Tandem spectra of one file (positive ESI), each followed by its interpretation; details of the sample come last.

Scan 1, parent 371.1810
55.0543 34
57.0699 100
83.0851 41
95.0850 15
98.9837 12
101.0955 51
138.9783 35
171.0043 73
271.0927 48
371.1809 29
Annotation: C15H32O8P+; most likely C15H31O8P as [M+H]+. No structure assigned. Eluted at 9.0 min.
Possible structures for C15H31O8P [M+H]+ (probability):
CCCCOCCOP(=O)(OCCOCCCC)OCC(=O)OC (in silico) (0.13)
not listed (0.87)
Peak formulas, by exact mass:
55.0543: C4H7+
57.0699: C4H9+
83.0851: C6H11+
95.0850: C7H11+
98.9837: H4O4P+
101.0955: C6H13O+
138.9783: C2H4O5P+
171.0043: C3H8O6P+
271.0927: C9H20O7P+
371.1809: C15H32O8P+ (precursor)

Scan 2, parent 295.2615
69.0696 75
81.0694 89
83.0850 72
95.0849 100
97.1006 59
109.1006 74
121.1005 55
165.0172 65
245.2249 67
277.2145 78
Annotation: Tentatively the lipid FA 18:1;O methyl ester (C19H36O3, [M+H-H2O]+). Eluted at 9.4 min.
Peak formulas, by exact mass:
69.0696: C5H9+
81.0694: C6H9+
83.0850: C6H11+
95.0849: C7H11+
97.1006: C7H13+
109.1006: C8H13+
245.2249: C18H29+ loss of CH6O2

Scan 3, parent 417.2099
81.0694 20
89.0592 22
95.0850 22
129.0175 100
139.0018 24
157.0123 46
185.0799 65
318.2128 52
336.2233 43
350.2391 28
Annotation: Ion formula probably C20H33O9+. Eluted at 9.9 min.
Peak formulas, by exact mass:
81.0694: C6H9+
89.0592: C4H9O2+
95.0850: C7H11+
129.0175: C5H5O4+
157.0123: C6H5O5+
185.0799: C9H13O4+

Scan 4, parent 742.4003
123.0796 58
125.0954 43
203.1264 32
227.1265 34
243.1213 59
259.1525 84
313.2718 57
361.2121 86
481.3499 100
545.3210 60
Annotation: By mass alone: 125.0954 C8H13O+, 123.0796 C8H11O+. No confident formula. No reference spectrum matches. Eluted at 10.1 min.

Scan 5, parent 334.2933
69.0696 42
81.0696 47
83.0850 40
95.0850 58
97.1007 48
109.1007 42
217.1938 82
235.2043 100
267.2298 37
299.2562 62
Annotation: [M+NH4]+ of C18H36O4; a weak lead is methyl 10-hydroxy-9-methoxyhexadecanoate, CCCCCCC(O)C(CCCCCCCC(=O)OC)OC or something close to it. Eluted at 10.3 min.
Possible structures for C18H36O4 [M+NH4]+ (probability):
methyl 10-hydroxy-9-methoxyhexadecanoate, CCCCCCC(O)C(CCCCCCCC(=O)OC)OC (0.27)
not listed (0.73)
Peak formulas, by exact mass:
69.0696: C5H9+
81.0696: C6H9+
83.0850: C6H11+
95.0850: C7H11+
97.1007: C7H13+
109.1007: C8H13+
217.1938: C16H25+
235.2043: C16H27O+ loss of C2H13NO3
267.2298: C17H31O2+ loss of CH9NO2
299.2562: C18H35O3+ loss of H2O + NH3

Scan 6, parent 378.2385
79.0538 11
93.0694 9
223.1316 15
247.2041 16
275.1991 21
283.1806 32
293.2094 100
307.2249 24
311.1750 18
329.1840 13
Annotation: Formula candidates: C18H37NO5P+ (91% of fragment height). The first would be C18H36NO5P as [M+H]+. Under C18H37NO5P+: peaks explained: 311.1750 C17H28O3P+, 275.1991 C18H27O2+, 247.2041 C17H27O+, 93.0694 C7H9+, 79.0538 C6H7+. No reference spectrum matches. Eluted at 10.5 min.

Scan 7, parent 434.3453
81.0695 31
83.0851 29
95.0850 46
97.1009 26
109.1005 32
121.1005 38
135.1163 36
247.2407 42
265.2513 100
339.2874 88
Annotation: C23H48NO6+; most likely C23H44O6 as [M+NH4]+. No structure assigned. Eluted at 10.7 min.
Peak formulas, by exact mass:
81.0695: C6H9+
83.0851: C6H11+
95.0850: C7H11+
97.1009: C7H13+
109.1005: C8H13+
135.1163: C10H15+
339.2874: C21H39O3+ loss of C2H9NO3

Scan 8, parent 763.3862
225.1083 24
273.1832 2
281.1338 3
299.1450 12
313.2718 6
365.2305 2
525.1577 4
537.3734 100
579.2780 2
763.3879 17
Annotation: Tentatively the lipid SQDG 26:1;O2 (C35H64O14S, [M+Na]+). Eluted at 10.8 min.
Peak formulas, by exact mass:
225.1083: C10H18NaO4+
313.2718: C19H37O3+
537.3734: C29H54NaO7+
763.3879: C35H64NaO14S+ (precursor)

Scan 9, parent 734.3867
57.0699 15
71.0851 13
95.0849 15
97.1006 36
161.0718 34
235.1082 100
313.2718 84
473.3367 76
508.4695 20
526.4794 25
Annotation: By mass alone: 97.1006 C7H13+, 95.0849 C7H11+, 71.0851 C5H11+, 57.0699 C4H9+. No confident formula. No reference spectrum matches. Eluted at 11.1 min.

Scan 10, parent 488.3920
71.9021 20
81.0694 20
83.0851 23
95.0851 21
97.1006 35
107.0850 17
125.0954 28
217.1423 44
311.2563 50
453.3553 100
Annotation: Ion formula probably C27H54NO6+. Eluted at 11.2 min.
Peak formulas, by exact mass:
81.0694: C6H9+
83.0851: C6H11+
95.0851: C7H11+
97.1006: C7H13+
107.0850: C8H11+
125.0954: C8H13O+
217.1423: C11H21O4+
311.2563: C19H35O3+
453.3553: C27H49O5+ loss of H2O + NH3

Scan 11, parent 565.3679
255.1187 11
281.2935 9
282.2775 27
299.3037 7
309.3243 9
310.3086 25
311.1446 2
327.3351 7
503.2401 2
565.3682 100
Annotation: Ion formula C30H54NaO8+; adduct and structure open. This ion alone may not settle the call. Eluted at 11.2 min.

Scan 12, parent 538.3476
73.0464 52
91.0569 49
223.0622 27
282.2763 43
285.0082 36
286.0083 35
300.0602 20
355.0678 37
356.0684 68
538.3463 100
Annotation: Ion formula probably C28H53KNO6+. This ion alone may not settle the call. Some main peaks are unassigned, so the spectrum may be mixed. Eluted at 11.3 min.

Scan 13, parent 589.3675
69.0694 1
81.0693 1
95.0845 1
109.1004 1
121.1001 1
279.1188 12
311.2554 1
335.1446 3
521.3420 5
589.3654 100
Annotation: Formula candidates: C32H54NaO8+ (94% of fragment height). The first would be C32H54O8 as [M+Na]+. Under C32H54NaO8+: main product ions: 521.3420 C28H50NaO7+, 335.1446 C16H24NaO6+, 311.2554 C19H35O3+, 279.1188 C13H20NaO5+, 109.1004 C8H13+, 95.0845 C7H11+, 81.0693 C6H9+, 69.0694 C5H9+. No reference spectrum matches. Eluted at 11.4 min.

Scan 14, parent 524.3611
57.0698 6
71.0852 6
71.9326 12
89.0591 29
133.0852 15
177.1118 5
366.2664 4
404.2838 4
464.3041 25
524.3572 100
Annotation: By mass alone: 133.0852 C6H13O3+, 89.0591 C4H9O2+, 71.0852 C5H11+, 57.0698 C4H9+. No confident formula. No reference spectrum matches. Eluted at 11.5 min.

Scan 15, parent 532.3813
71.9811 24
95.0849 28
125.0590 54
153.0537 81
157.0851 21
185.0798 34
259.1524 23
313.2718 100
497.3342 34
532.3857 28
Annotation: Ion formula probably C28H54NO8+. This ion alone may not settle the call. Eluted at 11.5 min.
Peak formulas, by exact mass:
95.0849: C7H11+
125.0590: C7H9O2+
153.0537: C8H9O3+
157.0851: C8H13O3+
185.0798: C9H13O4+
259.1524: C13H23O5+
313.2718: C19H37O3+
532.3857: C28H54NO8+ (precursor)

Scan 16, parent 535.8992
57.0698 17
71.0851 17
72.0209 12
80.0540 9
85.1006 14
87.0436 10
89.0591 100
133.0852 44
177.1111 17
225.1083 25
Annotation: By mass alone: 133.0852 C6H13O3+, 89.0591 C4H9O2+, 87.0436 C4H7O2+, 85.1006 C6H13+, 71.0851 C5H11+, 57.0698 C4H9+. No confident formula. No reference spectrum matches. Eluted at 11.6 min.

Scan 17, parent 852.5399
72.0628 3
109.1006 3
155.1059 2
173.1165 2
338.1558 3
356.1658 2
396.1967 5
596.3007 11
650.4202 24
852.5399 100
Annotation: By mass alone: 173.1165 C9H17O3+, 155.1059 C9H15O2+, 109.1006 C8H13+. No confident formula. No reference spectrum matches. Eluted at 11.6 min.

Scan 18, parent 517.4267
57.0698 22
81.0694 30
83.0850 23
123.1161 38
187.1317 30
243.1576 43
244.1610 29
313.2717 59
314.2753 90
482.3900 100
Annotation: Ion formula C29H58NO6+; adduct and structure open. What was isolated is the M+1 isotope of that ion. Eluted at 11.8 min.

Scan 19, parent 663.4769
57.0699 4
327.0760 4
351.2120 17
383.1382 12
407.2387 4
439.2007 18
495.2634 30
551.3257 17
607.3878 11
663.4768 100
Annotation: C37H68NaO8+; most likely C37H68O8 as [M+Na]+. No structure assigned. Eluted at 12.0 min.

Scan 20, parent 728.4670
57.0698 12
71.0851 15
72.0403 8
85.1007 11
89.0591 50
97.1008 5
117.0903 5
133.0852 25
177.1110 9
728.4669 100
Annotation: By mass alone: 133.0852 C6H13O3+, 117.0903 C6H13O2+, 97.1008 C7H13+, 89.0591 C4H9O2+, 85.1007 C6H13+, 71.0851 C5H11+, 57.0698 C4H9+. Formula candidates: C35H71NO12P+ (89% of fragment height); C40H67NNaO9+ (89% of fragment height). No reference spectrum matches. Eluted at 12.2 min.

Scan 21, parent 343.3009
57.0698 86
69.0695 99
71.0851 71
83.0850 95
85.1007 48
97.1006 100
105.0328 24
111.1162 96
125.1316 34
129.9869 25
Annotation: By mass alone: 125.1316 C9H17+, 111.1162 C8H15+, 97.1006 C7H13+, 85.1007 C6H13+, 83.0850 C6H11+, 71.0851 C5H11+, 69.0695 C5H9+, 57.0698 C4H9+. Formula candidates: C21H43OS+ (87% of fragment height). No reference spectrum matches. Eluted at 12.4 min.

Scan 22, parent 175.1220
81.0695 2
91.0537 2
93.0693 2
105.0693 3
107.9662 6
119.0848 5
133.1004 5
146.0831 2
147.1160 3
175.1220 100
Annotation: Ion formula C11H15N2+; adduct and structure open. Eluted at 12.8 min.
Peak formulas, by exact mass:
81.0695: C6H9+ loss of C5H6N2
91.0537: C7H7+ loss of C4H8N2
93.0693: C7H9+ loss of C4H6N2
105.0693: C8H9+ loss of C3H6N2
119.0848: C9H11+ loss of C2H4N2
133.1004: C10H13+ loss of CH2N2
146.0831: C9H10N2+•
175.1220: C11H15N2+ (precursor)

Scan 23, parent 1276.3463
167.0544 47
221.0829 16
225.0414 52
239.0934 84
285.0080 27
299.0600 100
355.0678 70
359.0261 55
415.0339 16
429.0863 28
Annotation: Reads as siloxane background ion. Eluted at 13.5 min.

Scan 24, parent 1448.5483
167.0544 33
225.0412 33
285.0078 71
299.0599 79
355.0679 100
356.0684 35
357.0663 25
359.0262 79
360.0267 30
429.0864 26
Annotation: Reads as siloxane background ion. Eluted at 14.3 min.

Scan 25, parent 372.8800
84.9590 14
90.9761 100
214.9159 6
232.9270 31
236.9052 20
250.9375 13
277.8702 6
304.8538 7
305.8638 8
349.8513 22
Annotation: Reads as inorganic or metal-containing ion. Eluted at 14.5 min.

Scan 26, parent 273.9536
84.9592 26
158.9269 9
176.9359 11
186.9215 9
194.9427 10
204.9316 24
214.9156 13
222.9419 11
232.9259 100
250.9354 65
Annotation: Reads as inorganic or metal-containing ion. Eluted at 16.9 min.

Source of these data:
Source given for the study: environmental samples
Sample metadata: material: algae extract 45% in marine DOM; extract: PPL solid-phase extraction; method: laboratory 30
Project: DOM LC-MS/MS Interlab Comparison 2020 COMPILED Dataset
